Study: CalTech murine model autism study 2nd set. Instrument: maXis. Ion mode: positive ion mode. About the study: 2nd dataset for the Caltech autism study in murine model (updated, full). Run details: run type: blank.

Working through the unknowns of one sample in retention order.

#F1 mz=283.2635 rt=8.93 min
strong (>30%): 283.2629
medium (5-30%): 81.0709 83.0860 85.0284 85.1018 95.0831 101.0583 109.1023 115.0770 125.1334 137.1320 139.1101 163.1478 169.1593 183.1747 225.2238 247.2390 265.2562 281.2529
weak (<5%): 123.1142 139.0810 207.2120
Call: The ion is C18H35O2+.

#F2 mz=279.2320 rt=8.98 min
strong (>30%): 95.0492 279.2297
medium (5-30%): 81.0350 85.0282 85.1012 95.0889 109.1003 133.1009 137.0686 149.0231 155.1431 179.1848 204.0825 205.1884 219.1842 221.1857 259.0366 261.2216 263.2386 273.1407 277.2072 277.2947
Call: Mass differences fit H2O to 261.2216. By mass alone: 133.1009 C10H13+, 85.1012 C6H13+, 85.0282 C4H5O2+.

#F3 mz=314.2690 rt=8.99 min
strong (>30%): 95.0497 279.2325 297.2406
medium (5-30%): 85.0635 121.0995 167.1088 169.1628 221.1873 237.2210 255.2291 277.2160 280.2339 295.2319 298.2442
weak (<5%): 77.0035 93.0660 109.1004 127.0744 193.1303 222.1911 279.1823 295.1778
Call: Peaks explained: 279.2325 C18H31O2+, 237.2210 C16H29O+, 95.0497 C6H7O+. The ion is C18H36NO3+.

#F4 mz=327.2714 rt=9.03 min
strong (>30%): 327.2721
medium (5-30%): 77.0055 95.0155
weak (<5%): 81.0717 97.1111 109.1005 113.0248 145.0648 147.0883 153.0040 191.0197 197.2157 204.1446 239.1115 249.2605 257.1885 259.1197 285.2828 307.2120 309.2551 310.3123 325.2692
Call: No annotation.

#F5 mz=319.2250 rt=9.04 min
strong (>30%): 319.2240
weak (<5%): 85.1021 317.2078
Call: The ion is C18H32NaO3+. This ion alone may not settle the call.

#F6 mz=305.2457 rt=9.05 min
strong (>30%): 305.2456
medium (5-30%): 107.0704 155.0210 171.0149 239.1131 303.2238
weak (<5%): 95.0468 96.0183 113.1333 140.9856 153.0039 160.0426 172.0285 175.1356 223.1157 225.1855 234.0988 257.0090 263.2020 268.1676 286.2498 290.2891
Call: Ion formula probably C18H34NaO2+. This ion alone may not settle the call.

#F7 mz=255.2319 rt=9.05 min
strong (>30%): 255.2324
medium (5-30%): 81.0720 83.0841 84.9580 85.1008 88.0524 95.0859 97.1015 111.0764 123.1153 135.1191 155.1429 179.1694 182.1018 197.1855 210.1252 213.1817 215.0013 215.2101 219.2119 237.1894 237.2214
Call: Fragments: 237.2214 C16H29O+, 219.2119 C16H27+. The ion is C16H31O2+.

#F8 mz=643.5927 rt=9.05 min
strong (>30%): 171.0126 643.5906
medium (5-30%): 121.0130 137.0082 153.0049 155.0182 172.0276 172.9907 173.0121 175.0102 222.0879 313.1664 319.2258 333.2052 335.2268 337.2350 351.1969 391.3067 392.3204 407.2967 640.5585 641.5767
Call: No confident match or formula.

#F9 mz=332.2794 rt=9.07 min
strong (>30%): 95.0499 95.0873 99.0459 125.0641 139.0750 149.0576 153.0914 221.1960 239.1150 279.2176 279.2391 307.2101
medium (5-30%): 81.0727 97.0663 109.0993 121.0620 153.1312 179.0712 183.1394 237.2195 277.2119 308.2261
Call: Ion formula probably C18H38NO4+. This ion alone may not settle the call. Much of the strong signal is not assigned to this ion.

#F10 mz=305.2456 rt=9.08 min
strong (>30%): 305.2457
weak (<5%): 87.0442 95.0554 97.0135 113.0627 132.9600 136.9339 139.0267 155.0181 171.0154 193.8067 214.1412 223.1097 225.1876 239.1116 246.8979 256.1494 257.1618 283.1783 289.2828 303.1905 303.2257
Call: Ion formula probably C18H34NaO2+. This ion alone may not settle the call.

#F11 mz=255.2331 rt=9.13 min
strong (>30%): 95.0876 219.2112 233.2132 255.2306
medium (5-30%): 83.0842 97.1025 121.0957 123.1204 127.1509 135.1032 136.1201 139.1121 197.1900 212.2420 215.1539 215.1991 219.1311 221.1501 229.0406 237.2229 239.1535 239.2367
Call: Main product ions: 237.2229 C16H29O+, 219.2112 C16H27+, 197.1900 C13H25O+, 139.1121 C9H15O+, 97.1025 C7H13+. Ion formula probably C16H31O2+.

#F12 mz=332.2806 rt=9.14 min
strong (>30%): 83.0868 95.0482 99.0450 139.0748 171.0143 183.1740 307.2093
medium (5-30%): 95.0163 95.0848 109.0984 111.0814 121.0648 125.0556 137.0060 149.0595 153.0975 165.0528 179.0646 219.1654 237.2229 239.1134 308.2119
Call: Ion formula probably C18H38NO4+. This ion alone may not settle the call. Much of the strong signal is not assigned to this ion.

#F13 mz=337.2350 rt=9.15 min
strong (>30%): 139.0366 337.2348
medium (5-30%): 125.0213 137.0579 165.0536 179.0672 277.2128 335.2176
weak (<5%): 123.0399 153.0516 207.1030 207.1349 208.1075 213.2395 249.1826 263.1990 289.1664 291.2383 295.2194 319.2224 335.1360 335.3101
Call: Fragment formulas: 277.2128 C16H30NaO2+, 249.1826 C14H26NaO2+, 179.0672 C8H12NaO3+, 139.0366 C5H8NaO3+, 137.0579 C6H10NaO2+, 125.0213 C4H6NaO3+. Ion formula probably C18H34NaO4+.

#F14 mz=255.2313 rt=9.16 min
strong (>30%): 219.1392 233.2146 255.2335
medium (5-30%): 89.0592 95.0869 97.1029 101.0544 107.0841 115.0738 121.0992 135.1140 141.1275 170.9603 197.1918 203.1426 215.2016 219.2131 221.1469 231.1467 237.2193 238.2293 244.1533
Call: Fragments: 215.2016 C13H27O2+, 141.1275 C9H17O+, 95.0869 C7H11+. Ion formula probably C16H31O2+. Much of the strong signal is not assigned to this ion.

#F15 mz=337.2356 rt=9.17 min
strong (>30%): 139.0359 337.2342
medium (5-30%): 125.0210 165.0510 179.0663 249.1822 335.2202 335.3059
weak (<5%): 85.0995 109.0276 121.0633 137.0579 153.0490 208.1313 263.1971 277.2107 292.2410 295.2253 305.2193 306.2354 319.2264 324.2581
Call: Peaks explained: 319.2264 C18H32NaO3+, 249.1822 C14H26NaO2+, 139.0359 C5H8NaO3+, 137.0579 C6H10NaO2+, 125.0210 C4H6NaO3+, 109.0276 C6H5O2+. Ion formula probably C18H34NaO4+.
